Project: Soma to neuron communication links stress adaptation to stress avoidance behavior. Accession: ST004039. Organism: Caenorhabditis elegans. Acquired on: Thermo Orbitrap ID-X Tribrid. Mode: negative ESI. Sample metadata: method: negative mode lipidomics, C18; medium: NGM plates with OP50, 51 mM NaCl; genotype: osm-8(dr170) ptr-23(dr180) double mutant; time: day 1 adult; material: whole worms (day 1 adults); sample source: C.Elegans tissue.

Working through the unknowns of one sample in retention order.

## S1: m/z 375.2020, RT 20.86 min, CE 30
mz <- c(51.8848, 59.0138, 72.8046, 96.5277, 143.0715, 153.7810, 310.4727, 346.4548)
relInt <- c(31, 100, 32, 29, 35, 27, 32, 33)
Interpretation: Composition C18H31O8-; not identified further. Much of the strong signal is not assigned to this ion. The spectrum may be mixed.

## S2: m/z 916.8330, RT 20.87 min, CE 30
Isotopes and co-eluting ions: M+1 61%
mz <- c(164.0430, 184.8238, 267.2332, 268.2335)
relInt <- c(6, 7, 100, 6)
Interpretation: Tentative composition C58H110NO6-.
Assigned peaks: m/z 267.2332 C17H31O2-

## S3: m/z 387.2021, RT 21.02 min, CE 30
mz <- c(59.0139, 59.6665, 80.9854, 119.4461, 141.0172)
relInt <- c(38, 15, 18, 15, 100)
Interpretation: Tentative composition C19H31O8-. A better scan would help confirm this. Much of the strong signal is not assigned to this ion. The spectrum may be mixed.

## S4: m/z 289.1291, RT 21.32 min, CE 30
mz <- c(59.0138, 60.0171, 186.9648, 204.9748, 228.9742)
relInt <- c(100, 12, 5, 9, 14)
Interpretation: Tentative composition C13H21O7-. Another ion of the same compound would help confirm this. The spectrum may be mixed.
Assigned peaks: m/z 59.0138 C2H3O2-

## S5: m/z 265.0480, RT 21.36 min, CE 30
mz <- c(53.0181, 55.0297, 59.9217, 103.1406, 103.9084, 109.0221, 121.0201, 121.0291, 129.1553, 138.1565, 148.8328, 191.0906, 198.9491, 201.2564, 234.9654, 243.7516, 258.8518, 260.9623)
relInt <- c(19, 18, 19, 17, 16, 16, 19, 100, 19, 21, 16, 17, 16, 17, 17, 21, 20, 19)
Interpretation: Formula candidates: C9H14O7P- 0.16. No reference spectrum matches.

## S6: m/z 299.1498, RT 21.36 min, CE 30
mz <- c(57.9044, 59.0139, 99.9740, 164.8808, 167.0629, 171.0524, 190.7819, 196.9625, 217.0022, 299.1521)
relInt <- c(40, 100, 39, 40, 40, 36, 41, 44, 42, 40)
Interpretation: Tentative composition C15H23O6-. A better scan would help confirm this. The spectrum may be mixed.

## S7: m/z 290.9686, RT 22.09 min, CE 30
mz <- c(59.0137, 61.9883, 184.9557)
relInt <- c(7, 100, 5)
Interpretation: Formula candidates: C8H5Cl2N4O4- 0.18. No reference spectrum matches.

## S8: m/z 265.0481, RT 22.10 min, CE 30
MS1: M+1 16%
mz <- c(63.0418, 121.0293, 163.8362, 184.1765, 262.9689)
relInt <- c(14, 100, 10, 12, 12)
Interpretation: Formula candidates: C9H14O7P- 0.73. Top candidate: [M-H]- of C9H15O7P. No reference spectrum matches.

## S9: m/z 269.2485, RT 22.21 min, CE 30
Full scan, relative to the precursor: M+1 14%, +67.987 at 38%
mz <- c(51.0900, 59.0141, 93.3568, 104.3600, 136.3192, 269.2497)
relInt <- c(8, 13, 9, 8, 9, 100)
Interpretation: Tentative composition C17H33O2-. A better scan would help confirm this.

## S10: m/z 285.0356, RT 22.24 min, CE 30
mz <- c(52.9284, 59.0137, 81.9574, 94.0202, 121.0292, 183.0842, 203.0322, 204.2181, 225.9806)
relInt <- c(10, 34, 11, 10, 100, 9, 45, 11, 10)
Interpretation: Formula: undetermined. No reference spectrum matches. The spectrum may be mixed.

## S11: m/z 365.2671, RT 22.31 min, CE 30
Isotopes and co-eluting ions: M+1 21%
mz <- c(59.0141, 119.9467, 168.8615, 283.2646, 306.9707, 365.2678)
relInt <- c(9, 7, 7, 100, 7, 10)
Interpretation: Tentative composition C20H38NaO4-. Another ion of the same compound would help confirm this.
Assigned peaks: m/z 365.2678 precursor; m/z 283.2646 C18H35O2- loss of C2H3NaO2; m/z 59.0141 C2H3O2-

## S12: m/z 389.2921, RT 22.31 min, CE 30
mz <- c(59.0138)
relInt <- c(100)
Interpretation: Tentative composition C21H41O6-. The spectrum may be mixed.
Assigned peaks: m/z 59.0138 C2H3O2-

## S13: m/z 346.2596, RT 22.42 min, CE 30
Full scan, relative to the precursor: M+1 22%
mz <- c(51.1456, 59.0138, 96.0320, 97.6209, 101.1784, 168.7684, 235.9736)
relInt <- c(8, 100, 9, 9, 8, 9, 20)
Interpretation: Tentative composition C18H36NO5-.
Assigned peaks: m/z 59.0138 C2H3O2-

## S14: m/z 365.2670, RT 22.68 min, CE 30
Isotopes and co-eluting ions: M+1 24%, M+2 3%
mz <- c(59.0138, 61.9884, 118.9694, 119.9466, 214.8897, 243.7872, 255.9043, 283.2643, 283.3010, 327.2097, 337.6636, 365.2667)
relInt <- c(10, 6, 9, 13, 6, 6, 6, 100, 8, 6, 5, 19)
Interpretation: Tentative composition C20H38NaO4-. Another ion of the same compound would help confirm this.
Assigned peaks: m/z 365.2667 precursor; m/z 283.2643 C18H35O2- loss of C2H3NaO2; m/z 59.0138 C2H3O2-

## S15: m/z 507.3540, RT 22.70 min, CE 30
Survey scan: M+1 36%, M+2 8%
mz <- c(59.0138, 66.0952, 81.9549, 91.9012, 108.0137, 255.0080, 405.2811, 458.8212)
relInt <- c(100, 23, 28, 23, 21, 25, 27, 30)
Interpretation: Formula candidates: C26H51O9- 0.29. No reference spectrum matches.

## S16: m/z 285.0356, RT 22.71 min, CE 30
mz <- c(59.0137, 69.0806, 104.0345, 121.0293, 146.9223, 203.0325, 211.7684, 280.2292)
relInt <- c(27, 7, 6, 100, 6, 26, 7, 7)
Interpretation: Formula candidates: C10H9N2O8- 0.24. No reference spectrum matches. The spectrum may be mixed.

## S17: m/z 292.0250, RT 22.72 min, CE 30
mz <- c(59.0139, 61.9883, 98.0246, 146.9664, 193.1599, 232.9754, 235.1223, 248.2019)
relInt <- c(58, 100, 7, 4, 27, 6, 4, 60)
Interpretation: Formula: undetermined. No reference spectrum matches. The spectrum may be mixed.

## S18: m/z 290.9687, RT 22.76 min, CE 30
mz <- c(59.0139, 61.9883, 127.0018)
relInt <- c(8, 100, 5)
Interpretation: Formula candidates: C8H5Cl2N4O4- 0.37. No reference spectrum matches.

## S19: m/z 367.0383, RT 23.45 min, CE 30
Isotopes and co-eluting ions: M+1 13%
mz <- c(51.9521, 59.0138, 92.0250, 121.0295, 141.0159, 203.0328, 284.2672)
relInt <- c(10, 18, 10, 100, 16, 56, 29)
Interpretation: Formula: undetermined. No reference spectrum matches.

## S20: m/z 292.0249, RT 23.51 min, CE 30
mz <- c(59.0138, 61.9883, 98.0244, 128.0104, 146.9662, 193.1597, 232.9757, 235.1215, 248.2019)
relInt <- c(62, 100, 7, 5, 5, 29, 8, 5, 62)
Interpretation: Formula: undetermined. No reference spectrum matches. The spectrum may be mixed.

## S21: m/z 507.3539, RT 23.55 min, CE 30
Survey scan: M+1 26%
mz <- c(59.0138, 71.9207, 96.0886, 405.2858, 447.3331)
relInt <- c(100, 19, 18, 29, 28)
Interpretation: Mass differences fit C2H4O2 to 447.3331. Formula candidates: C26H51O9- 0.54. Under C26H51O9-: fragments: 447.3331 C24H47O7-, 405.2858 C21H41O7-, 59.0138 C2H3O2-. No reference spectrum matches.

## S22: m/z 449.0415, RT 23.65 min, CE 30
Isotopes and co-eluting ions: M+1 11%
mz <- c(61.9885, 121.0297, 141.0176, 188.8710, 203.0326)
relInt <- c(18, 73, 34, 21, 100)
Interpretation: Formula candidates: C17H15N4O7P2- 0.18. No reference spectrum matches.

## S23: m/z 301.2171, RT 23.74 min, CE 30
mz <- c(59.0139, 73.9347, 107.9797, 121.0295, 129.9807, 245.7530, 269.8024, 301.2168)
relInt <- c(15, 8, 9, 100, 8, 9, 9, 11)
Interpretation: Tentative composition C20H29O2-. The spectrum may be mixed.
Assigned peaks: m/z 301.2168 precursor; m/z 121.0295 C7H5O2-; m/z 59.0139 C2H3O2-

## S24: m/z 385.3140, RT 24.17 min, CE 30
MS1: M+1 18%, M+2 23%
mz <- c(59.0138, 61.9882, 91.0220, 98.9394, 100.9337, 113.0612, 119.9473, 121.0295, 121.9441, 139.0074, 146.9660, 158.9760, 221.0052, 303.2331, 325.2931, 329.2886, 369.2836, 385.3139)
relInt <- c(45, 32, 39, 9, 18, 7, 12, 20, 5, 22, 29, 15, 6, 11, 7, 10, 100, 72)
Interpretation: Formula: undetermined. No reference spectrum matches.

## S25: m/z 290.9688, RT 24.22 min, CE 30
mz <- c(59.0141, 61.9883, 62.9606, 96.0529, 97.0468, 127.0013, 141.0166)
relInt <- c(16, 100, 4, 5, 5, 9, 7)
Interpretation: Formula candidates: C8H5Cl2N4O4- 0.09. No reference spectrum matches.
